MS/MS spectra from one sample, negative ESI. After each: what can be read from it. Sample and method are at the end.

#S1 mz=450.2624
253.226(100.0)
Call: Ion formula probably C21H41NO7P-. A better scan would help confirm this. RT 75.8 min. Energy setting: 35.

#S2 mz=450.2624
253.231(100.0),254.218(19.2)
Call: Ion formula probably C21H41NO7P-. A better scan would help confirm this. RT 77.3 min. Energy setting: 35.

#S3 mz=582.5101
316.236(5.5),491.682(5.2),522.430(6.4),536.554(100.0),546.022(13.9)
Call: Composition C35H68NO5-; not identified further. A better scan would help confirm this. Much of the strong signal is not assigned to this ion. RT 78.3 min. Energy setting: 35.

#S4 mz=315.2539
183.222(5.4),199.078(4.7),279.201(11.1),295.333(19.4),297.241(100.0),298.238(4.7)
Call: Ion formula probably C18H35O4-. Estimated probability 0.53. RT 81.8 min. Energy setting: 35.
Candidates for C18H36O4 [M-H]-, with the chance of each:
  9,10-Dihydroxystearic acid, CCCCCCCCC(O)C(O)CCCCCCCC(=O)O, p=0.11
  9,18-dihydroxyoctadecanoic acid, O=C(O)CCCCCCCC(O)CCCCCCCCCO, p=0.04
  other, p=0.85
Annotated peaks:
  297.241 C18H33O3-

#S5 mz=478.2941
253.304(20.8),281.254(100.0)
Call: Ion formula probably C23H45NO7P-. RT 83.7 min. Energy setting: 35.

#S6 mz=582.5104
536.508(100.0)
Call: Ion formula probably C35H68NO5-. Likely class: Sphingolipids. Estimated probability 0.83. RT 84.6 min. Energy setting: 35.
Annotated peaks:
  536.508 C34H66NO3-

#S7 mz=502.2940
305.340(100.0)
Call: Ion formula probably C25H45NO7P-. A better scan would help confirm this. RT 85.1 min. Energy setting: 35.

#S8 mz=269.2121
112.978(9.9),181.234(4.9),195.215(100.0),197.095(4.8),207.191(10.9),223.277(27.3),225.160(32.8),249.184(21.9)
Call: Ion formula probably C16H29O3-. A better scan would help confirm this. Much of the strong signal is not assigned to this ion. RT 85.6 min. Energy setting: 35.

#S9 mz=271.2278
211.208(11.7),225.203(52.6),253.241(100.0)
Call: Composition C16H31O3-; not identified further. Much of the strong signal is not assigned to this ion. RT 86.3 min. Energy setting: 35.

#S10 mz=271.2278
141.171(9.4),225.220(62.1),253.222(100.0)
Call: Ion formula probably C16H31O3-. A better scan would help confirm this. Much of the strong signal is not assigned to this ion. RT 87.2 min. Energy setting: 35.

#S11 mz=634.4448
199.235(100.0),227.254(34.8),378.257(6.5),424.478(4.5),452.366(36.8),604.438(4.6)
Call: Ion formula probably C33H65NO8P-. A better scan would help confirm this. Much of the strong signal is not assigned to this ion. RT 87.6 min. Energy setting: 35.

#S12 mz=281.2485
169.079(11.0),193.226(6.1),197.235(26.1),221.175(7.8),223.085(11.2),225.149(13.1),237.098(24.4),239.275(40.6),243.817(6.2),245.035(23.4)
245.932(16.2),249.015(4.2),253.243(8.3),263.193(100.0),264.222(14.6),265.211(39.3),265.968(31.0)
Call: Ion formula probably C18H33O2-. A better scan would help confirm this. Much of the strong signal is not assigned to this ion. RT 88.3 min. Energy setting: 35.

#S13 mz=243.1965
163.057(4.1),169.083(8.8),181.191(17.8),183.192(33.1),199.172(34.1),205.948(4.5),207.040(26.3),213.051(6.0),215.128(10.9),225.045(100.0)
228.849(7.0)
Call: Ion formula probably C14H27O3-. A better scan would help confirm this. Much of the strong signal is not assigned to this ion. RT 88.6 min. Energy setting: 35.

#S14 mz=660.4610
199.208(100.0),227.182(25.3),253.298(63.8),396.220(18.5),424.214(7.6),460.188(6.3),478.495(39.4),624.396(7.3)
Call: Ion formula probably C35H67NO8P-. A better scan would help confirm this. Estimated probability 0.73. RT 88.7 min. Energy setting: 35.
Annotated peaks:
  199.208 C13H27O-
  227.182 C17H23-
  424.214 C18H35NO8P-
  478.495 C32H64NO-

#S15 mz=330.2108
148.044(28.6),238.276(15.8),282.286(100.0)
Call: Ion formula probably C17H32NO3S-. Much of the strong signal is not assigned to this ion. RT 88.7 min. Energy setting: 35.

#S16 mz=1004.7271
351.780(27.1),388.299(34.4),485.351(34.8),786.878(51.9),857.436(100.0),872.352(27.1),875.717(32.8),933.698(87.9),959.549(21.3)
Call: Ion formula probably C54H102NO15-. Much of the strong signal is not assigned to this ion. RT 88.9 min. Energy setting: 35.

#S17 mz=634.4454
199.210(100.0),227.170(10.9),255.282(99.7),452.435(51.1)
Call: Ion formula probably C33H65NO8P-. A better scan would help confirm this. Much of the strong signal is not assigned to this ion. RT 88.9 min. Energy setting: 35.

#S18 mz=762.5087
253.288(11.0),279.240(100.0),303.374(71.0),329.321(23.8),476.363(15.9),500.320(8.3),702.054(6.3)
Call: Ion formula probably C43H73NO8P-. Much of the strong signal is not assigned to this ion. RT 90.1 min. Energy setting: 35.

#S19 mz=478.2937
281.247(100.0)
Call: Likely the lipid LPE 18:1 (C23H46NO7P, [M-H]-). Estimated probability 0.72. RT 90.7 min. Energy setting: 35.
Annotated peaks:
  281.247 C18H33O2-

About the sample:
Listed for the study as a whole: food metagenome, blank sample
Mass spectrometer: LTQ-FT (Thermo Fisher Scientific)
Sample metadata: organism: food metagenome; food: Cheese (Parmesan)
Title: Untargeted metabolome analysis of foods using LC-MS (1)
